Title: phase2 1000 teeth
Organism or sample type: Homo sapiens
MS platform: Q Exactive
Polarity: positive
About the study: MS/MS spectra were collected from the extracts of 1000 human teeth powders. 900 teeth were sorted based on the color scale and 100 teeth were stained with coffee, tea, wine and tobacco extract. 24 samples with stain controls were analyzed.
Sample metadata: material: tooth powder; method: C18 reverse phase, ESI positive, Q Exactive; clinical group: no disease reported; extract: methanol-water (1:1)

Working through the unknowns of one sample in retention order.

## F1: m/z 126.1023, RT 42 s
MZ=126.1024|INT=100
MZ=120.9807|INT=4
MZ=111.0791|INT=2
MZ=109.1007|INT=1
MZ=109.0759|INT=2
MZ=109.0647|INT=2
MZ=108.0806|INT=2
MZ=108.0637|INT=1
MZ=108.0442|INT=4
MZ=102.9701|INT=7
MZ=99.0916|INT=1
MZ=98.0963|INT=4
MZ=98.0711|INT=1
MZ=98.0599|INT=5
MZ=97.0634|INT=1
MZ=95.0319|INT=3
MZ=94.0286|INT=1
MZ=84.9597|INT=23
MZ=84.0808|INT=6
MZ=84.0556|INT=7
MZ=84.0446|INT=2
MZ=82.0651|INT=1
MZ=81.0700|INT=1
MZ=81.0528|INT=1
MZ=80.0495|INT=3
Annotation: Tentative composition C6H12N3+.

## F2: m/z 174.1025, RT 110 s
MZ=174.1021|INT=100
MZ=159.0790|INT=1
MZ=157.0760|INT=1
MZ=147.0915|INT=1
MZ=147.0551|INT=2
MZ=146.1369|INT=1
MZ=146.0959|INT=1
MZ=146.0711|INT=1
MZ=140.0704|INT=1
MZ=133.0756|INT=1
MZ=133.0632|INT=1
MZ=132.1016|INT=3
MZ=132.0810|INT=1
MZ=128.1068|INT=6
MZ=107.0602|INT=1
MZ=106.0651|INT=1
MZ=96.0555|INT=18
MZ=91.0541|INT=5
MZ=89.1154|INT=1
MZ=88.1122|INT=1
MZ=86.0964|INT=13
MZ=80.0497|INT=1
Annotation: C10H12N3+; most likely C10H11N3 as [M+H]+. No structure assigned.

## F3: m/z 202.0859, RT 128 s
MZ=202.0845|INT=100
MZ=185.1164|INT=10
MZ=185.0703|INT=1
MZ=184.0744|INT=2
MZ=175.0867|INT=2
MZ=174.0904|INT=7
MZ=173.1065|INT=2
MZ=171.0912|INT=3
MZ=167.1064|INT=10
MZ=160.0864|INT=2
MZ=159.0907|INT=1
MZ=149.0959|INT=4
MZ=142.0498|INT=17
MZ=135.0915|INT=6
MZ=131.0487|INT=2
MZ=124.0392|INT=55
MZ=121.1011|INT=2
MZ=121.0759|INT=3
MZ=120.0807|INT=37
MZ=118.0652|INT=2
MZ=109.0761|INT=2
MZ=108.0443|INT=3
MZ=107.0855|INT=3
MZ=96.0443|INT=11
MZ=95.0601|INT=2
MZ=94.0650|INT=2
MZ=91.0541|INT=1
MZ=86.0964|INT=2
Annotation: Precursor loses CO to 174.0904, C6H6 to 124.0392. Fragments with one fitting formula: 124.0392 C6H6NO2+, 121.0759 C7H9N2+, 120.0807 C8H10N+, 108.0443 C6H6NO+, 107.0855 C8H11+, 96.0443 C5H6NO+. Commonly read as 120.0807 (phenylalanine immonium), though other structures fit.

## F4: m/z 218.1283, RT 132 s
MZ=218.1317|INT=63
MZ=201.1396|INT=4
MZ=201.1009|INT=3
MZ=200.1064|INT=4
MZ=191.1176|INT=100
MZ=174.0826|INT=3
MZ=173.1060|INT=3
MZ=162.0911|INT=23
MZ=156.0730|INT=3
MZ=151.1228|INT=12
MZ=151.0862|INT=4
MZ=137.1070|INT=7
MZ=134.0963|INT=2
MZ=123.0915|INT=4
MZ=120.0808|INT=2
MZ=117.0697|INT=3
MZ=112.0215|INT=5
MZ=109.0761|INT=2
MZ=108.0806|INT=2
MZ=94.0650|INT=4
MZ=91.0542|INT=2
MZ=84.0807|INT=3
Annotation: Precursor loses HCN to 191.1176. Tentative formulas, best first: C12H16N3O+ (score 0.86, explains 73%). Top candidate: [M+H]+ of C12H15N3O. Under C12H16N3O+: fragment formulas: 191.1176 C11H15N2O+, 162.0911 C10H12NO+, 151.1228 C9H15N2+, 137.1070 C8H13N2+, 123.0915 C7H11N2+.

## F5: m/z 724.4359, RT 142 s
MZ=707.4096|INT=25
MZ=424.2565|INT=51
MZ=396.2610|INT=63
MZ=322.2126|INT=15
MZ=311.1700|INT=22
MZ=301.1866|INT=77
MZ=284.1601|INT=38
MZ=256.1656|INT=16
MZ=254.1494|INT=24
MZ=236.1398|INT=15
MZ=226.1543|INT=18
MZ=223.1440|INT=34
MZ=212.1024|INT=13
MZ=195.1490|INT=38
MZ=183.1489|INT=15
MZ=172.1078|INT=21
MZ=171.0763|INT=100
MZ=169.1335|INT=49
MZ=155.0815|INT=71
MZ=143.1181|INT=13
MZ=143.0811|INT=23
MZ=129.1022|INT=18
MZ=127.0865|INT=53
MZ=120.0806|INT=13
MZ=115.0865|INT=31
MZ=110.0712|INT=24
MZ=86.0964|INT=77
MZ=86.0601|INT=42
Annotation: Precursor loses NH3 to 707.4096. Fragments with one fitting formula: 172.1078 C7H14N3O2+, 171.0763 C7H11N2O3+, 169.1335 C9H17N2O+, 155.0815 C7H11N2O2+, 143.1181 C7H15N2O+, 143.0811 C6H11N2O2+, 129.1022 C6H13N2O+, 127.0865 C6H11N2O+, 120.0806 C8H10N+, 115.0865 C5H11N2O+, 110.0712 C5H8N3+, 86.0964 C5H12N+, 86.0601 C4H8NO+. Commonly read as 110.0712 (histidine immonium), 86.0964 (leucine or isoleucine immonium), though other structures fit.

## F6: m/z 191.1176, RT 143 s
MZ=191.1178|INT=100 <C11H15N2O+ precursor>
MZ=174.1277|INT=10
MZ=174.0912|INT=3 <C11H12NO+>
MZ=173.1073|INT=2 <C11H13N2+>
MZ=173.0704|INT=1
MZ=163.1229|INT=5 <C10H15N2+>
MZ=163.0859|INT=2 <C9H11N2O+>
MZ=162.1278|INT=1
MZ=160.0755|INT=1 <C10H10NO+>
MZ=150.0914|INT=1 <C9H12NO+>
MZ=149.1074|INT=3 <C9H13N2+>
MZ=149.0709|INT=2 <C8H9N2O+>
MZ=148.1118|INT=3 <C10H14N+>
MZ=146.0963|INT=6 <C10H12N+>
MZ=135.0912|INT=2 <C8H11N2+>
MZ=134.0961|INT=1 <C9H12N+>
MZ=132.0807|INT=3 <C9H10N+>
MZ=124.0758|INT=3 <C7H10NO+>
MZ=122.0602|INT=1 <C7H8NO+>
MZ=120.0808|INT=2 <C8H10N+>
MZ=110.0600|INT=1 <C6H8NO+>
MZ=108.0807|INT=1 <C7H10N+>
MZ=106.0651|INT=1 <C7H8N+>
MZ=105.0700|INT=1 <C8H9+>
MZ=96.0807|INT=1 <C6H10N+>
MZ=94.0651|INT=3 <C6H8N+>
MZ=82.0652|INT=1 <C5H8N+>
MZ=80.0496|INT=4 <C5H6N+>
Annotation: Composition C11H15N2O+; not identified further.

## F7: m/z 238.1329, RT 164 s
MZ=238.1340|INT=100 <C15H16N3+ precursor>
MZ=224.1280|INT=5
MZ=221.1282|INT=2
MZ=220.1321|INT=2
MZ=207.1113|INT=1
MZ=206.1651|INT=1
MZ=193.1333|INT=2
MZ=192.1384|INT=1
MZ=179.1176|INT=1
MZ=178.1218|INT=1
MZ=171.0910|INT=1 <C11H11N2+>
MZ=165.0659|INT=1
MZ=160.0869|INT=12 <C9H10N3+>
MZ=151.0502|INT=1
MZ=147.0791|INT=2 <C8H9N3+•>
MZ=145.1335|INT=1
MZ=133.0759|INT=1 <C8H9N2+>
MZ=124.0757|INT=1
MZ=123.0555|INT=1
MZ=119.0603|INT=12 <C7H7N2+>
MZ=108.0443|INT=4
MZ=105.0700|INT=1 <C8H9+>
MZ=94.0288|INT=1
MZ=91.0541|INT=3 <C7H7+>
MZ=88.1120|INT=1
MZ=86.0964|INT=1
MZ=84.0808|INT=1 <C5H10N+>
MZ=80.0496|INT=1 <C5H6N+>
Annotation: Tentative composition C15H16N3+.

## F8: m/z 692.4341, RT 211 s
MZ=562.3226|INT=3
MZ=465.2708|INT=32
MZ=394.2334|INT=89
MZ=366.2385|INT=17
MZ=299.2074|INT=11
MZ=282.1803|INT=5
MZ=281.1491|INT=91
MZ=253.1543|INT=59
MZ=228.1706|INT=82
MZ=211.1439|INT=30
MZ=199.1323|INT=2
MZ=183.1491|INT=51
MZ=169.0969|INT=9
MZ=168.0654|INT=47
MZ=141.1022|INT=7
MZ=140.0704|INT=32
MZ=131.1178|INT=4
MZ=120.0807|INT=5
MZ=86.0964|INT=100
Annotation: Fragments with one fitting formula: 169.0969 C8H13N2O2+, 168.0654 C8H10NO3+, 141.1022 C7H13N2O+, 140.0704 C7H10NO2+, 120.0807 C8H10N+, 86.0964 C5H12N+. Commonly read as 86.0964 (leucine or isoleucine immonium), though other structures fit.
